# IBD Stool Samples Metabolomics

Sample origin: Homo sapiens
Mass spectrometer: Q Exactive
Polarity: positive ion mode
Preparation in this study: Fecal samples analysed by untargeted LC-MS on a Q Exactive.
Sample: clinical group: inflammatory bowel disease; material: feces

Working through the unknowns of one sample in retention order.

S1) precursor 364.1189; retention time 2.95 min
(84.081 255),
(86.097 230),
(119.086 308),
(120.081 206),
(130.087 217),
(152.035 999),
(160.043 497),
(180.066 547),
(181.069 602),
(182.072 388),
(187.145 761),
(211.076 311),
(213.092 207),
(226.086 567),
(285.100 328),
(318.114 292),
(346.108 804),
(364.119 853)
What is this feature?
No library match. No formula scored well. Losses from the precursor: H2O to 346.108, CH2O2 to 318.114. Fragments with one fitting formula: 130.087 C6H12NO2+, 120.081 C8H10N+, 119.086 C9H11+, 86.097 C5H12N+, 84.081 C5H10N+.

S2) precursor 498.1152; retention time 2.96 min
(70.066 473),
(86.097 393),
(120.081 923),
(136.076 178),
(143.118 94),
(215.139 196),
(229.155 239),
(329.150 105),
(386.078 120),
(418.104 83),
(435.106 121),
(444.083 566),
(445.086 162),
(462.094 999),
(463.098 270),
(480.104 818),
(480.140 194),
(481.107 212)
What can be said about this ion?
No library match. Tentative formulas, best first: C21H22ClN5NaO6+ (80% of fragment height). Losses from the precursor: H2O to 480.104, 2 H2O to 462.094, 3 H2O to 444.083. Fragments with one fitting formula: 143.118 C7H15N2O+, 136.076 C8H10NO+, 120.081 C8H10N+, 86.097 C5H12N+, 70.066 C4H8N+.

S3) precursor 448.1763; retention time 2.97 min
(70.066 99) [C4H8N+],
(72.081 91) [C4H10N+],
(86.097 248) [C5H12N+],
(103.054 125) [C8H7+],
(116.071 79) [C5H10NO2+],
(120.081 316) [C8H10N+],
(130.066 126) [C9H8N+],
(131.050 970) [C9H7O+],
(132.053 76),
(143.118 55),
(149.060 999) [C9H9O2+],
(150.064 80),
(159.092 83),
(170.060 89) [C11H8NO+],
(282.113 117) [C17H16NO3+],
(300.124 229) [C17H18NO4+],
(430.165 68) [C26H24NO5+ loss of H2O],
(448.176 487) [C26H26NO6+ precursor]
Which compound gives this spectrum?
Best ion formula, uncertain: C26H26NO6+.

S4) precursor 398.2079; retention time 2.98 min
(70.065 47) [C4H8N+],
(86.097 51) [C5H12N+],
(87.044 55) [C4H7O2+],
(89.060 133),
(107.049 53) [C7H7O+],
(111.044 45) [C6H7O2+],
(133.086 74),
(137.060 46) [C8H9O2+],
(138.092 122) [C8H12NO+],
(155.071 58) [C8H11O3+],
(241.097 135) [C14H13N2O2+],
(246.076 45) [C13H12NO4+],
(259.108 217) [C14H15N2O3+],
(260.115 50) [C14H16N2O3+•],
(261.124 43) [C14H17N2O3+],
(273.123 80),
(381.181 116) [C22H25N2O4+ loss of NH3],
(398.208 999) [C22H28N3O4+ precursor]
Annotation?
Ion C22H28N3O4+, likely [M+H]+ of C22H27N3O4; structure open.

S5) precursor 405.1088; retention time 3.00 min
(70.065 26),
(84.081 22),
(86.097 34),
(89.060 35),
(91.054 28),
(369.087 240) [C22H13N2O4+ loss of 2 H2O],
(370.091 56),
(387.098 999) [C22H15N2O5+ loss of H2O],
(388.101 250),
(389.106 25),
(405.109 333) [C22H17N2O6+ precursor]
Annotation?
Ion C22H17N2O6+, likely [M+H]+ of C22H16N2O6; structure open.

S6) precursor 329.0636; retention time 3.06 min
(81.070 48) [C6H9+],
(86.097 37),
(93.070 34) [C7H9+],
(107.049 38) [C7H7O+],
(107.086 35) [C8H11+],
(119.086 36) [C9H11+],
(189.055 165) [C11H9O3+],
(215.082 36),
(217.050 425) [C12H9O4+],
(218.053 62),
(239.032 565) [C12H8NaO4+ loss of C3H6O3],
(240.035 73),
(257.042 413) [C12H10NaO5+ loss of C3H4O2],
(258.046 70),
(259.133 59),
(311.103 40),
(313.119 34),
(329.063 999) [C15H14NaO7+ precursor]
Identity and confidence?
Best ion formula, uncertain: C15H14NaO7+.

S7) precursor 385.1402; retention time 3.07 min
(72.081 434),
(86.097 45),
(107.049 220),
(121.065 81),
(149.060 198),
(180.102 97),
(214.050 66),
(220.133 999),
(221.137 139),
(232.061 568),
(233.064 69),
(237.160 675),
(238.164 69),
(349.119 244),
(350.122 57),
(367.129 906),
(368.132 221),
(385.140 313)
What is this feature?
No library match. No formula scored well. Losses from the precursor: H2O to 367.129, 2 H2O to 349.119. Fragments with one fitting formula: 121.065 C8H9O+, 107.049 C7H7O+, 72.081 C4H10N+.

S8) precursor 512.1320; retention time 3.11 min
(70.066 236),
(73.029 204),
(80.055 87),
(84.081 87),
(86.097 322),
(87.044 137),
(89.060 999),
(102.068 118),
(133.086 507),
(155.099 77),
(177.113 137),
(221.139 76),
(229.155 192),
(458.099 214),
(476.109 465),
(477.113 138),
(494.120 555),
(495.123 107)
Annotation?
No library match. No formula scored well. Fragments with one fitting formula: 133.086 C6H13O3+, 89.060 C4H9O2+, 87.044 C4H7O2+, 86.097 C5H12N+, 84.081 C5H10N+, 73.029 C3H5O2+, 70.066 C4H8N+.

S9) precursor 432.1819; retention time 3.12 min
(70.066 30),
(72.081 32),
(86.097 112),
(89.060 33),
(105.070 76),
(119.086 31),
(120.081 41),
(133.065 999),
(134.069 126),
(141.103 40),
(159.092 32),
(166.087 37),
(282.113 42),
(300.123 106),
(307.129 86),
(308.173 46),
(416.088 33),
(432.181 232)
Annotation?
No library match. No formula scored well. Fragments with one fitting formula: 105.070 C8H9+, 86.097 C5H12N+.

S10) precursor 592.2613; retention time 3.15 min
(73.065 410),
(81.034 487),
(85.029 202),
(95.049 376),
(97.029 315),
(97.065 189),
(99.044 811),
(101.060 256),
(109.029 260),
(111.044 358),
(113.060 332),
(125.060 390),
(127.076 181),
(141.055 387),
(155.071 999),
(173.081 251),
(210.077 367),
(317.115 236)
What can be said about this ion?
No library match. Tentative formulas, best first: C26H42NO14+ (96% of fragment height). Under C26H42NO14+: main product ions: 210.077 C10H12NO4+, 173.081 C8H13O4+, 155.071 C8H11O3+, 141.055 C7H9O3+, 127.076 C7H11O2+, 125.060 C7H9O2+, 113.060 C6H9O2+, 111.044 C6H7O2+, 109.029 C6H5O2+, 101.060 C5H9O2+, 99.044 C5H7O2+, 97.065 C6H9O+, 97.029 C5H5O2+, 95.049 C6H7O+, 85.029 C4H5O2+, 81.034 C5H5O+, 73.065 C4H9O+.

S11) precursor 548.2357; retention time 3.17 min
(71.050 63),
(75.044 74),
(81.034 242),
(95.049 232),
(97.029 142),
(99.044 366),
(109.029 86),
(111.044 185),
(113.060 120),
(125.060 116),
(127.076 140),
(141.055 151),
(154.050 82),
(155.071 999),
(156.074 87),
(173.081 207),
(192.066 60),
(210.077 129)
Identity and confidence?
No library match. Tentative formulas, best first: C24H38NO13+ (96% of fragment height). Fragments with one fitting formula: 173.081 C8H13O4+, 155.071 C8H11O3+, 154.050 C7H8NO3+, 141.055 C7H9O3+, 127.076 C7H11O2+, 125.060 C7H9O2+, 113.060 C6H9O2+, 111.044 C6H7O2+, 109.029 C6H5O2+, 99.044 C5H7O2+, 97.029 C5H5O2+, 95.049 C6H7O+, 81.034 C5H5O+, 75.044 C3H7O2+, 71.050 C4H7O+.

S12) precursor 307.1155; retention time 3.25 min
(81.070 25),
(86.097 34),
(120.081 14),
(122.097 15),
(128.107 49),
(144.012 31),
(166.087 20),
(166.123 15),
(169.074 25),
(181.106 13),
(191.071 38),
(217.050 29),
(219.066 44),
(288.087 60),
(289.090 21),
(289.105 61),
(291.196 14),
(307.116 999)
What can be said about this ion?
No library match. No formula scored well. Losses from the precursor: H2O to 289.105. Fragments with one fitting formula: 166.087 C9H12NO2+, 128.107 C7H14NO+, 122.097 C8H12N+, 120.081 C8H10N+, 86.097 C5H12N+, 81.070 C6H9+.

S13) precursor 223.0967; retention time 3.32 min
(105.034 35),
(113.964 186),
(131.975 46),
(136.040 39),
(137.965 35),
(138.055 52),
(141.959 159),
(147.045 64) [C9H7O2+ loss of C3H8O2],
(155.975 57),
(159.969 118),
(163.076 119) [C10H11O2+ loss of C2H4O2],
(165.055 999) [C9H9O3+ loss of C3H6O],
(166.058 85),
(177.957 42),
(200.973 51),
(205.087 111) [C12H13O3+ loss of H2O],
(206.082 41),
(223.097 38) [C12H15O4+ precursor]
Which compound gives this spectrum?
Ion C12H15O4+, likely [M+H]+ of C12H14O4; structure open.

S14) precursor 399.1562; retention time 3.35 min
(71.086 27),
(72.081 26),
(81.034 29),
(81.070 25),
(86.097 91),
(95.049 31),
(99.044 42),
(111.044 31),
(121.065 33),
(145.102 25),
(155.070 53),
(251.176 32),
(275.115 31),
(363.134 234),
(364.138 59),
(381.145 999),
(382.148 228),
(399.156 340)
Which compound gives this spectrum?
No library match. Tentative formulas, best first: C21H23N2O6+ (79% of fragment height). Losses from the precursor: H2O to 381.145. Fragments with one fitting formula: 155.070 C8H11O3+, 86.097 C5H12N+.

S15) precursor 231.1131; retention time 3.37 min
(72.081 9) [C4H10N+],
(86.097 10),
(91.054 5),
(93.070 10) [C7H9+],
(107.049 81) [C7H7O+],
(108.053 9),
(109.065 11) [C7H9O+],
(121.065 111) [C8H9O+],
(122.060 20) [C7H8NO+],
(122.068 10),
(125.060 17) [C7H9O2+],
(137.060 195) [C8H9O2+ loss of C5H6N2],
(138.063 17),
(186.092 14) [C12H12NO+ loss of CH3NO],
(189.103 30) [C11H13N2O+ loss of C2H2O],
(190.106 6),
(216.090 23) [C12H12N2O2+•],
(231.113 999) [C13H15N2O2+ precursor]
What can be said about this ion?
Ion C13H15N2O2+, likely [M+H]+ of C13H14N2O2; structure open.
